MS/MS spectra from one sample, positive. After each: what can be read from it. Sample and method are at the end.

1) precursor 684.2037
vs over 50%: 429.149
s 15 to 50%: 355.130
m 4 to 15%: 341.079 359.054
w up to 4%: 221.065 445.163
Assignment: Reads as siloxane background ion. This scan alone may not settle the call. Elutes at 61.2 min.

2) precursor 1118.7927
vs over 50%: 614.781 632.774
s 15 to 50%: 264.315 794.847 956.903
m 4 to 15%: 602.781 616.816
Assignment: The ion is C60H112NO17+. This scan alone may not settle the call. Much of the strong signal is not assigned to this ion. Elutes at 61.7 min.

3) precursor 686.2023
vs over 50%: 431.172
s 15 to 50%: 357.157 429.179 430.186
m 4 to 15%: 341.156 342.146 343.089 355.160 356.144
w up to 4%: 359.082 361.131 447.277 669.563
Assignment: Reads as siloxane background ion. This scan alone may not settle the call. Elutes at 61.2 min.

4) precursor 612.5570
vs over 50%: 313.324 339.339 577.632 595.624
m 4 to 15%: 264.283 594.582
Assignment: Tentative composition C37H74NO5+. This scan alone may not settle the call. Much of the strong signal is not assigned to this ion. Elutes at 61.2 min.

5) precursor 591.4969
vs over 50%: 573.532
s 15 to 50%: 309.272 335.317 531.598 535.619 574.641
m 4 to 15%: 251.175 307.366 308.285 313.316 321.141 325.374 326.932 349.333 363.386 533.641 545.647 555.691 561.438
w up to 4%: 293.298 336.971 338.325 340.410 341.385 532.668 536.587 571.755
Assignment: The ion is C35H68NaO5+. This scan alone may not settle the call. Elutes at 61.2 min.

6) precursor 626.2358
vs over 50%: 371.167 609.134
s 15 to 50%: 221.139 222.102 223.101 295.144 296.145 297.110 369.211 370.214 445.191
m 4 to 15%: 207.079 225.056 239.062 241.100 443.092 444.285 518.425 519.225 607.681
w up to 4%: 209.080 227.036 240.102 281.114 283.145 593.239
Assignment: Reads as siloxane background ion. This scan alone may not settle the call. Elutes at 61.7 min.

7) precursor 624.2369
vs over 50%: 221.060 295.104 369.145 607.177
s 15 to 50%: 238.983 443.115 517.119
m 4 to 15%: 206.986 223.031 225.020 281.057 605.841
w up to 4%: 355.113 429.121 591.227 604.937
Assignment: Reads as siloxane background ion. This scan alone may not settle the call. Elutes at 61.6 min.

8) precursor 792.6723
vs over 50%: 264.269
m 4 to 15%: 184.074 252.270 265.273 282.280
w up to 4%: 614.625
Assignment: Tentatively the lipid HexCer 42:2;O2 (C48H91NO8, [M+H-H2O]+). Elutes at 61.3 min.
Assigned peaks: 252.270 C17H34N+; 264.269 C18H34N+; 282.280 C18H36NO+

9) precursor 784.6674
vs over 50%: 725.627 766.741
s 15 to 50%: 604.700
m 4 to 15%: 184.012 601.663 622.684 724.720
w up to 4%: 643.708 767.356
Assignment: The ion is C46H90NO8+. This scan alone may not settle the call. Much of the strong signal is not assigned to this ion. Elutes at 61.3 min.

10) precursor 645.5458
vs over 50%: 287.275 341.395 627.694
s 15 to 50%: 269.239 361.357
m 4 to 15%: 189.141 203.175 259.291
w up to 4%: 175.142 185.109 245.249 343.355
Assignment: The ion is C41H73O5+. This scan alone may not settle the call. Much of the strong signal is not assigned to this ion. Elutes at 61.7 min.

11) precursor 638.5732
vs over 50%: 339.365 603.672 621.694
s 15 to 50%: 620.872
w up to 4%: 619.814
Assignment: Tentative composition C39H76NO5+. This scan alone may not settle the call. Much of the strong signal is not assigned to this ion. Elutes at 61.5 min.

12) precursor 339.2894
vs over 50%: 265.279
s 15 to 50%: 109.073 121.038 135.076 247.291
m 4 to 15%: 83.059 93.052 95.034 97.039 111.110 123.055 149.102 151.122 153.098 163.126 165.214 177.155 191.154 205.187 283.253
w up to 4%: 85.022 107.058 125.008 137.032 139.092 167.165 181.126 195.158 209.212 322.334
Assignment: The ion is C21H39O3+. This scan alone may not settle the call. Much of the strong signal is not assigned to this ion. Elutes at 61.4 min.

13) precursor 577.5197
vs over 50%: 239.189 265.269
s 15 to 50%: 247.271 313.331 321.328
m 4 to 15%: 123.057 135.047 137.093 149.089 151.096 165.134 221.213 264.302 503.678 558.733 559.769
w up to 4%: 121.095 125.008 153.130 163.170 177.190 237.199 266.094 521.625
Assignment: The ion is C37H69O4+. This scan alone may not settle the call. Much of the strong signal is not assigned to this ion. Elutes at 61.3 min.

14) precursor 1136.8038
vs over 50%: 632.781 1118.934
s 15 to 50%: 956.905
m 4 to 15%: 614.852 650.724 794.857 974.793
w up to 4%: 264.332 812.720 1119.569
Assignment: Tentative composition C60H114NO18+. This ion alone may not settle the call. Much of the strong signal is not assigned to this ion. Elutes at 61.5 min.

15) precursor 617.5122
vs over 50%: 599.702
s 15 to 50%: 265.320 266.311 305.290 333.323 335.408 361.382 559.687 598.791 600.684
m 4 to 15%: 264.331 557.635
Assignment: The ion is C37H70NaO5+. This scan alone may not settle the call. Elutes at 61.5 min.

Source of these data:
Organism: Homo sapiens
MS platform: LTQ Orbitrap Velos
Preparation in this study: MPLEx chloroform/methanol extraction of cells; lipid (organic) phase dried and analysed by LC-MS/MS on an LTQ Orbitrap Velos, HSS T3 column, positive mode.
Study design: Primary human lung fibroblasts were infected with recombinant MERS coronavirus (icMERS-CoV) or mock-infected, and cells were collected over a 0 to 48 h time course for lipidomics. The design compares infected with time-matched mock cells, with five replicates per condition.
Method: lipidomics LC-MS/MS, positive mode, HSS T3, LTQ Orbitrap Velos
Treatment: mock infection (no virus)
Material: primary lung fibroblasts
Time: 24 h
Study: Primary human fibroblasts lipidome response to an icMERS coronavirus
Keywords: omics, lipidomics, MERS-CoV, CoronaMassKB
